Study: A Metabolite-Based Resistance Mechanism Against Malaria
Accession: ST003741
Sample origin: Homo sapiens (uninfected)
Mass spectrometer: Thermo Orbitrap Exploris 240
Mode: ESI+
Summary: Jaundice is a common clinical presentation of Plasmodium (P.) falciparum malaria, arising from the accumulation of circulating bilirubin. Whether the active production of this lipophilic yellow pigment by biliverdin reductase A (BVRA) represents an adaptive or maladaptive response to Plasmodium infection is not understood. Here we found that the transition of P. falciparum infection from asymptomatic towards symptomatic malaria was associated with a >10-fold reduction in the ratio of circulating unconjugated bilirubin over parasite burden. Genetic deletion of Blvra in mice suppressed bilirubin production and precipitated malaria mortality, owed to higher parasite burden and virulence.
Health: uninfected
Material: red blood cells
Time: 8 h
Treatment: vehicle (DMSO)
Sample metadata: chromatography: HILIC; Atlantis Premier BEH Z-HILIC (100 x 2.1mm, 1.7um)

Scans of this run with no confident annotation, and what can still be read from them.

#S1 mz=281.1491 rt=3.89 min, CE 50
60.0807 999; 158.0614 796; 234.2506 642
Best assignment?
Tentative composition C14H21N2O4+. Another ion of the same compound would help confirm this.

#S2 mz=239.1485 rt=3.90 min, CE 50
81.8685 136; 89.0593 999 <C4H9O2+ loss of C6H14O4>; 110.1341 127; 178.2110 129
Identity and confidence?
[M+H]+ of C10H22O6; best candidate, uncertain: pentaethylene glycol, OCCOCCOCCOCCOCCO. Confidence 0.52.
Chance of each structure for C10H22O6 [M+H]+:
- pentaethylene glycol, OCCOCCOCCOCCOCCO 0.52
- something else 0.48

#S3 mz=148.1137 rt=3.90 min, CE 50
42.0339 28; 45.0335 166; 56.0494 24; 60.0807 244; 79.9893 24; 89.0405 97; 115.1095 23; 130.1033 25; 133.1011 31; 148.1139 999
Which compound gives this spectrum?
Precursor loses H2O to 130.1033, C3H9N to 89.0405. Low-mass fragments fit 133.1011 C10H13+, 60.0807 C3H10N+, 56.0494 C3H6N+, 42.0339 C2H4N+. Formula: undetermined. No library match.

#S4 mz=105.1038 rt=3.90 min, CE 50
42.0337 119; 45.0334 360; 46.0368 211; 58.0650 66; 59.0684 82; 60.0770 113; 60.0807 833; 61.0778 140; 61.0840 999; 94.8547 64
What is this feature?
Low-mass fragments fit 60.0807 C3H10N+, 58.0650 C3H8N+, 45.0334 C2H5O+. Formula: undetermined. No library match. The spectrum may be mixed.

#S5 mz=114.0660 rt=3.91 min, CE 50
44.0494 999 <C2H6N+ loss of C2H2N2O>; 68.0492 128; 78.0110 77; 114.0664 990 <C4H8N3O+ precursor>
What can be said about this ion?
Likely formula C4H7N3O ([M+H]+, ion C4H8N3O+). Confidence 0.83.
Chance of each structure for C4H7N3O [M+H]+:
- Creatinine, CN1CC(=O)NC1=N 0.37
- something else 0.63

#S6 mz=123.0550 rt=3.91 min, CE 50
76.0943 51; 80.0494 236 <C5H6N+ loss of HNCO>; 123.0553 999 <C6H7N2O+ precursor>
Best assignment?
Likely formula C6H6N2O ([M+H]+, ion C6H7N2O+). This scan alone may not settle the call. Confidence 0.81.
Chance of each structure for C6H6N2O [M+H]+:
- Nicotinamide, NC(=O)c1cccnc1 0.39
- Isonicotinamide, NC(=O)c1ccncc1 0.07
- 4H-pyrrolo[1,2-e][1,2,5]oxadiazine, C1=NOc2cccn2C1 0.04
- something else 0.50

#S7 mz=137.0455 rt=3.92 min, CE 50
87.9048 47; 110.0349 91 <C4H4N3O+ loss of HCN>; 119.0349 59 <C5H3N4+ loss of H2O>; 137.0457 999 <C5H5N4O+ precursor>
Which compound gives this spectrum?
Likely Allopurinol, Oc1ncnc2n[nH]cc12 or a close isomer (C5H4N4O, [M+H]+). Likely class: Pyrazolopyrimidines. Confidence 0.81.
Chance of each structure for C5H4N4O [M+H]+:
- Allopurinol, Oc1ncnc2n[nH]cc12 0.49
- Hypoxanthine, Oc1ncnc2nc[nH]c12 0.04
- something else 0.47

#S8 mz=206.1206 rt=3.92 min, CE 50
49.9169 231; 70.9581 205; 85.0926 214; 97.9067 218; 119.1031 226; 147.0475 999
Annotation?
Tentative composition C9H20NO2S+. This scan alone may not settle the call. Some main peaks are unassigned, so the spectrum may be mixed.

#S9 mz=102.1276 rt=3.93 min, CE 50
46.0651 72 <C2H8N+ loss of C4H8>; 58.0652 119 <C3H8N+ loss of C3H8>; 74.0966 163 <C4H12N+ loss of C2H4>; 102.1277 999 <C6H16N+ precursor>
Best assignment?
[M+H]+ of C6H15N; a weak lead is Triethylamine, CCN(CC)CC or something close to it. Likely class: Organonitrogen compounds. Confidence 0.51.
Chance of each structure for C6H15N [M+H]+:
- Triethylamine, CCN(CC)CC 0.48
- something else 0.52

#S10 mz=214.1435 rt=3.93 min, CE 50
88.0175 157; 128.8682 165; 179.8271 165; 196.1332 187 <C11H18NO2+ loss of H2O>; 214.1437 999 <C11H20NO3+ precursor>
Identity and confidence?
Tentative composition C11H20NO3+. Confidence 0.52.

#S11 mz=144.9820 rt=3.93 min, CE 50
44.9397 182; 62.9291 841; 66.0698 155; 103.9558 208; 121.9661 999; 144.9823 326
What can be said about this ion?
Reads as inorganic or metal-containing ion. Confidence 0.65.

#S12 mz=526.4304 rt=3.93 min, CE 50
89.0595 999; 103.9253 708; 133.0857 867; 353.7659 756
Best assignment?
Tentative composition C27H60NO8+. Confidence 0.56.

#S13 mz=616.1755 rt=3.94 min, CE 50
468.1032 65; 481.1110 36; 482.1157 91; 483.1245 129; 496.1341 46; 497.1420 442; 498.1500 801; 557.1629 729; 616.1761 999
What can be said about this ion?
Ranked ion formulas (unconfirmed): C28H30N3O13+ 0.09. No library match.

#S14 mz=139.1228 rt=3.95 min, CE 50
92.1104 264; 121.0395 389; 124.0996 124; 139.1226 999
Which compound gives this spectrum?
Tentative composition C8H15N2+.

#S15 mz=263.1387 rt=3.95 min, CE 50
60.0808 999 <C3H10N+>; 130.0649 889 <C9H8N+ loss of C5H11NO3>; 146.8526 797; 158.0599 901 <C10H8NO+ loss of C4H11NO2>
Which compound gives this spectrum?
Tentative composition C14H19N2O3+. Confidence 0.52.

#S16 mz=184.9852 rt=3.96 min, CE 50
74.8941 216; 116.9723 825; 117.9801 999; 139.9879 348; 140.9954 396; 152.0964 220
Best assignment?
Reads as inorganic or metal-containing ion. Confidence 0.80.
